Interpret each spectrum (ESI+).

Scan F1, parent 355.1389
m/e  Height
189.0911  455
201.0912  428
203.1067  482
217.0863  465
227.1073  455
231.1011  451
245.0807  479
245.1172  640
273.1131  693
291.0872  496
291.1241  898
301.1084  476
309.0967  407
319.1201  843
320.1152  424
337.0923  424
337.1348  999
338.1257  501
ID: Likely formula C17H22O8 ([M+H]+, ion C17H23O8+). Confidence 0.94. RT = 3.6 min.
Fragment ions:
  189.0911 C12H13O2+
  201.0912 C13H13O2+
  203.1067 C13H15O2+
  217.0863 C13H13O3+
  227.1073 C15H15O2+
  231.1011 C14H15O3+
  245.0807 C14H13O4+
  245.1172 C15H17O3+
  273.1131 C16H17O4+ (loss of CH6O4)
  291.0872 C15H15O6+ (loss of C2H8O2)
  309.0967 C15H17O7+ (loss of C2H6O)

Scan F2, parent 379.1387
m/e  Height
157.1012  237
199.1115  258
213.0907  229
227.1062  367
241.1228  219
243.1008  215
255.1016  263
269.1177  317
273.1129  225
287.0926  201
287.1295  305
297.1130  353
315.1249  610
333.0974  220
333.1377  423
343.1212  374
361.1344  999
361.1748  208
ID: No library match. Formula: undetermined. Neutral losses: C2H6O to 333.0974. Fragments with one fitting formula: 157.1012 C12H13+. RT = 3.6 min

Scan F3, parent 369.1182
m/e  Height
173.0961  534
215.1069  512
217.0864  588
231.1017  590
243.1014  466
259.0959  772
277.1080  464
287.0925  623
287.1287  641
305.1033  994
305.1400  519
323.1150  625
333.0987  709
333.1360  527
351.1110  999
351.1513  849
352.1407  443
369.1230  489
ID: Ion formula probably C17H21O9+. Confidence 0.68. RT = 3.5 min.
Fragment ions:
  173.0961 C12H13O+
  215.1069 C14H15O2+
  217.0864 C13H13O3+
  231.1017 C14H15O3+
  243.1014 C15H15O3+
  259.0959 C15H15O4+
  277.1080 C15H17O5+ (loss of C2H4O4)
  287.0925 C16H15O5+ (loss of CH6O4)

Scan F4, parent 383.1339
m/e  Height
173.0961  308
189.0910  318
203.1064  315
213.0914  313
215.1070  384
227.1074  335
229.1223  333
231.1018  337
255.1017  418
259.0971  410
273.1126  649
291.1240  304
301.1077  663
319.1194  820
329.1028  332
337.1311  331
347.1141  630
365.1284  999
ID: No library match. Formula: undetermined. Neutral losses: 2 H2O to 347.1141, 3 H2O to 329.1028. RT = 3.6 min

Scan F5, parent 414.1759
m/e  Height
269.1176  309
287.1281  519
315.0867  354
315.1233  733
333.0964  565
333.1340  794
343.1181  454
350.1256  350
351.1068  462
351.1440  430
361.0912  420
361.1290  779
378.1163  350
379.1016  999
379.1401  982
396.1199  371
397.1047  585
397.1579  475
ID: Likely formula C19H24O9 ([M+NH4]+, ion C19H28NO9+). Confidence 0.96. RT = 3.5 min.
Fragment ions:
  269.1176 C17H17O3+
  287.1281 C17H19O4+
  315.0867 C17H15O6+ (loss of C2H13NO3)
  315.1233 C18H19O5+ (loss of CH9NO4)
  333.0964 C17H17O7+ (loss of C2H11NO2)
  333.1340 C18H21O6+ (loss of CH7NO3)
  343.1181 C19H19O6+ (loss of H9NO3)
  351.1068 C17H19O8+ (loss of C2H9NO)
  351.1440 C18H23O7+ (loss of CH5NO2)
  361.1290 C19H21O7+ (loss of 2 H2O + NH3)
  379.1401 C19H23O8+ (loss of H2O + NH3)

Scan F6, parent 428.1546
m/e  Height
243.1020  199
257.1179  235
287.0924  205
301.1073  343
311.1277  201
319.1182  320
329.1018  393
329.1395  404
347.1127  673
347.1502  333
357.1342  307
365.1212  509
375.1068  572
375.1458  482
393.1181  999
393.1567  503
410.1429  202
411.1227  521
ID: Likely formula C19H22O10 ([M+NH4]+, ion C19H26NO10+). Confidence 0.89. RT = 3.7 min.
Fragment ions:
  243.1020 C15H15O3+
  257.1179 C16H17O3+
  287.0924 C16H15O5+
  301.1073 C17H17O5+
  319.1182 C17H19O6+
  329.1018 C18H17O6+ (loss of CH9NO4)
  347.1127 C18H19O7+ (loss of CH7NO3)
  375.1068 C19H19O8+ (loss of 2 H2O + NH3)
  393.1181 C19H21O9+ (loss of H2O + NH3)

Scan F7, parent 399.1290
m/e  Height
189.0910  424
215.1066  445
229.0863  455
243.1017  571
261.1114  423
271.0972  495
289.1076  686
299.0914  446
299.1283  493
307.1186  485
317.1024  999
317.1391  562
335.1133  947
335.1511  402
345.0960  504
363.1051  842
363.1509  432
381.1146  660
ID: Reads as calcium adduct ion (CaC15H28O8Na+). Confidence 0.84. RT = 3.6 min

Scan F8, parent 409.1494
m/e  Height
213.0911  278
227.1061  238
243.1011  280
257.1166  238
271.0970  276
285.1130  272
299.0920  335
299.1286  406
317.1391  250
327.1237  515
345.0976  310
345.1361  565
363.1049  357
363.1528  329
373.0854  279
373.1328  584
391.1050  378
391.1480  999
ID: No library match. Formula: undetermined. RT = 3.5 min

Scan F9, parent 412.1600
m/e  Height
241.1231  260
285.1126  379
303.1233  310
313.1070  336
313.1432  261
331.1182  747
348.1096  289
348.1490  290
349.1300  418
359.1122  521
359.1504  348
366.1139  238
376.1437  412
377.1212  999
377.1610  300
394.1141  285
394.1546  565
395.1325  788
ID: Likely formula C19H22O9 ([M+NH4]+, ion C19H26NO9+). RT = 3.6 min

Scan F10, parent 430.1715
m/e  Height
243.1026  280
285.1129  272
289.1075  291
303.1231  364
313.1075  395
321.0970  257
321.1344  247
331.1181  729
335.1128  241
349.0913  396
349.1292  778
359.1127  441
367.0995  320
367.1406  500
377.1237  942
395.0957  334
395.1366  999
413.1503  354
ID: Likely formula C19H24O10 ([M+NH4]+, ion C19H28NO10+). Confidence 0.98. RT = 3.4 min.
Fragment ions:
  285.1129 C17H17O4+
  289.1075 C16H17O5+
  303.1231 C17H19O5+
  313.1075 C18H17O5+
  321.0970 C16H17O7+
  321.1344 C17H21O6+
  331.1181 C18H19O6+ (loss of CH9NO4)
  335.1128 C17H19O7+ (loss of C2H9NO3)
  349.0913 C17H17O8+ (loss of C2H11NO2)
  349.1292 C18H21O7+ (loss of CH7NO3)
  359.1127 C19H19O7+ (loss of H9NO3)
  377.1237 C19H21O8+ (loss of 2 H2O + NH3)

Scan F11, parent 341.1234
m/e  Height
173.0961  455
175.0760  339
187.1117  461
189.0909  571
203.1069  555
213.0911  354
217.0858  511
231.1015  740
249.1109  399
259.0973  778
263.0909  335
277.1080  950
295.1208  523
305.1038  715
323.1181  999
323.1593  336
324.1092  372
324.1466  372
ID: Likely formula C16H20O8 ([M+H]+, ion C16H21O8+). Confidence 0.95. RT = 3.4 min.
Fragment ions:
  173.0961 C12H13O+
  175.0760 C11H11O2+
  187.1117 C13H15O+
  189.0909 C12H13O2+
  203.1069 C13H15O2+
  213.0911 C14H13O2+
  217.0858 C13H13O3+
  231.1015 C14H15O3+
  259.0973 C15H15O4+ (loss of CH6O4)
  263.0909 C14H15O5+ (loss of C2H6O3)
  277.1080 C15H17O5+ (loss of CH2O2 + H2O)

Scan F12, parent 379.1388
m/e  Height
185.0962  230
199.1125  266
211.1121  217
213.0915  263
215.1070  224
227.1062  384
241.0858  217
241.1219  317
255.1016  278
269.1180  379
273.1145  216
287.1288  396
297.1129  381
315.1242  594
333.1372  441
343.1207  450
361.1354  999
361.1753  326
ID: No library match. Formula: undetermined. RT = 3.7 min

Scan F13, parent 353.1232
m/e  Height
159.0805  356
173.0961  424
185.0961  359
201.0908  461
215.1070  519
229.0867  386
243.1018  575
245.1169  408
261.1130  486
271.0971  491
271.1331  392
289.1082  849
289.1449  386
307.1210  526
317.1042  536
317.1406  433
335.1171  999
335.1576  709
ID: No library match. Formula: undetermined. Neutral losses: CH2O2 + H2O to 289.1082. RT = 3.7 min

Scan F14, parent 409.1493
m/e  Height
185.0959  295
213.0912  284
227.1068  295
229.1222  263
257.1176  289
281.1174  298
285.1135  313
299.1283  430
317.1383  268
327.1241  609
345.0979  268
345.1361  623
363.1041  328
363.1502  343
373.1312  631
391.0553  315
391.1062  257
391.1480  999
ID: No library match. Formula: undetermined. RT = 3.7 min

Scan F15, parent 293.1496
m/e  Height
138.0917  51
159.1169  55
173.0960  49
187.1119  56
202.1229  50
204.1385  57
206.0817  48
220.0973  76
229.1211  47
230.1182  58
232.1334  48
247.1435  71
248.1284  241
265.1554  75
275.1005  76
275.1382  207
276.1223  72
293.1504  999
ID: Likely formula C15H20N2O4 ([M+H]+, ion C15H21N2O4+). Confidence 0.73. RT = 3.7 min.
Possible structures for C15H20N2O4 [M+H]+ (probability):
  Bripiodionen, CC(C)C1OC(=C2C(=O)C(CC(N)=O)N=C2O)C=CC1C (0.06)
  Epiderstatin, CC1CC(C)C(O)=NC1=CC(=O)CC1CC(=O)N=C(O)C1 (0.05)
  none of these (0.89)
Fragment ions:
  138.0917 C8H12NO+
  159.1169 C12H15+
  173.0960 C12H13O+
  187.1119 C13H15O+
  202.1229 C13H16NO+ (loss of C2H5NO3)
  204.1385 C13H18NO+ (loss of C2H3NO3)
  206.0817 C11H12NO3+ (loss of C4H9NO)
  220.0973 C12H14NO3+ (loss of C3H7NO)
  230.1182 C14H16NO2+ (loss of CH5NO2)
  232.1334 C14H18NO2+ (loss of CH3NO2)
  247.1435 C14H19N2O2+ (loss of CH2O2)
  248.1284 C14H18NO3+ (loss of CH3NO)
  265.1554 C14H21N2O3+ (loss of CO)
  276.1223 C15H18NO4+ (loss of NH3)
  293.1504 precursor

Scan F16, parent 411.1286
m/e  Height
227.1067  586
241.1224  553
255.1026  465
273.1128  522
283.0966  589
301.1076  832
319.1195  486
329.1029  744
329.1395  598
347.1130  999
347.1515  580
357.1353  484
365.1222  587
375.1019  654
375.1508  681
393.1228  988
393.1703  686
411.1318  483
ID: Likely formula C19H22O10 ([M+H]+, ion C19H23O10+). Confidence 0.84. RT = 3.7 min.
Fragment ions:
  227.1067 C15H15O2+
  241.1224 C16H17O2+
  255.1026 C16H15O3+
  273.1128 C16H17O4+
  283.0966 C17H15O4+
  301.1076 C17H17O5+
  329.1029 C18H17O6+ (loss of CH6O4)
  347.1130 C18H19O7+ (loss of CH2O2 + H2O)
  411.1318 precursor

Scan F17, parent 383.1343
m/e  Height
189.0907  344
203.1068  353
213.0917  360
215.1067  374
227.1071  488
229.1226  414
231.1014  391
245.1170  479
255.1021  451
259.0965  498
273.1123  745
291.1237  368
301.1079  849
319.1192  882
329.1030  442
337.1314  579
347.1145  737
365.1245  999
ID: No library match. Formula: undetermined. Neutral losses: H2O to 365.1245, 2 H2O to 347.1145, 3 H2O to 329.1030, CH2O2 + H2O to 319.1192. RT = 3.7 min

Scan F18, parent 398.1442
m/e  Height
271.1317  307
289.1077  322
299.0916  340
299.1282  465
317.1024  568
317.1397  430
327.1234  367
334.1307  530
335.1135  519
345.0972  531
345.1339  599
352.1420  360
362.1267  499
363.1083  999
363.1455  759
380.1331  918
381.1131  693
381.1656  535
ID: Composition C18H24NO9+; not identified further. RT = 3.5 min

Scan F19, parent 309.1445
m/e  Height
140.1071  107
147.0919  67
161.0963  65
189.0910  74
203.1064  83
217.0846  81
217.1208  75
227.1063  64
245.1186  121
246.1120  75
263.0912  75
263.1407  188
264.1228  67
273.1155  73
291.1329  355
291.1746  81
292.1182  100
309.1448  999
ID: Composition C15H21N2O5+; not identified further. Confidence 0.99. RT = 3.5 min.
Fragment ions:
  140.1071 C8H14NO+
  147.0919 C9H11N2+
  161.0963 C11H13O+
  189.0910 C12H13O2+
  203.1064 C13H15O2+
  246.1120 C14H16NO3+ (loss of CH5NO2)
  263.0912 C14H15O5+ (loss of CH6N2)
  264.1228 C14H18NO4+ (loss of CH3NO)
  292.1182 C15H18NO5+ (loss of NH3)
  309.1448 precursor

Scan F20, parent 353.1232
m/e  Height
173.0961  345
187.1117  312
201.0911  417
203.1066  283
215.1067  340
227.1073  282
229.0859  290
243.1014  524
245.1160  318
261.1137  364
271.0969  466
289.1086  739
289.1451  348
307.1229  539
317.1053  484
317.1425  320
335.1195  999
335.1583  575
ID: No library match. Formula: undetermined. RT = 3.4 min

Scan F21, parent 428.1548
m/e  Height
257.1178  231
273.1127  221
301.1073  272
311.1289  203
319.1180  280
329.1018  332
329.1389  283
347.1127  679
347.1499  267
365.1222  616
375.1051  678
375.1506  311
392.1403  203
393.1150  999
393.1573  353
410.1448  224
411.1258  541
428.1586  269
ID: Composition C19H26NO10+; not identified further. RT = 3.5 min

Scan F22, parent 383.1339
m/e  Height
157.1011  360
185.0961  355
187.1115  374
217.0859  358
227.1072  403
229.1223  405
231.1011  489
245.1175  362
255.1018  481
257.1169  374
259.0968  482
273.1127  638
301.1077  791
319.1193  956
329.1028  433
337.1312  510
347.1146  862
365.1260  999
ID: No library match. Formula: undetermined. Neutral losses: 3 H2O to 329.1028, CH2O2 + H2O to 319.1193. Fragments with one fitting formula: 157.1011 C12H13+. RT = 3.5 min

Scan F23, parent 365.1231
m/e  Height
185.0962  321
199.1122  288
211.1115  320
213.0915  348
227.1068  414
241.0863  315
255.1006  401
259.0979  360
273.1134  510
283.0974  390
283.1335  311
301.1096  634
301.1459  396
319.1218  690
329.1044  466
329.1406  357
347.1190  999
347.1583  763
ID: Likely formula C18H20O8 ([M+H]+, ion C18H21O8+). Confidence 0.70. RT = 3.5 min.
Fragment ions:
  185.0962 C13H13O+
  199.1122 C14H15O+
  211.1115 C15H15O+
  213.0915 C14H13O2+
  227.1068 C15H15O2+
  241.0863 C15H13O3+
  283.0974 C17H15O4+ (loss of CH6O4)

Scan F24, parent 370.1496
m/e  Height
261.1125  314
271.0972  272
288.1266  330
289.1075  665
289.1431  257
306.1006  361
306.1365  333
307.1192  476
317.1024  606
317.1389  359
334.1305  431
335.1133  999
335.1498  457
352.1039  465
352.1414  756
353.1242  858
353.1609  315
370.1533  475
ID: Composition C17H24NO8+; not identified further. A better scan would help confirm this. RT = 3.5 min

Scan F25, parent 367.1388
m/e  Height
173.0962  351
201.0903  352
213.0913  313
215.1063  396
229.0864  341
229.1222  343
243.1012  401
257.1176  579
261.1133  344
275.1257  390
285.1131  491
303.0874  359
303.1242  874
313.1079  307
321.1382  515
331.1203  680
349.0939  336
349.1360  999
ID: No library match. Formula: undetermined. Neutral losses: 3 H2O to 313.1079. RT = 3.5 min

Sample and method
Source given for the study: environmental samples
Mass spectrometer: Q Exactive
This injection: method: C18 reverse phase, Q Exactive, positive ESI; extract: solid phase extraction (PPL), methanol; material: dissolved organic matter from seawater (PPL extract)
Title: Lab ETNP 2017 and 2018
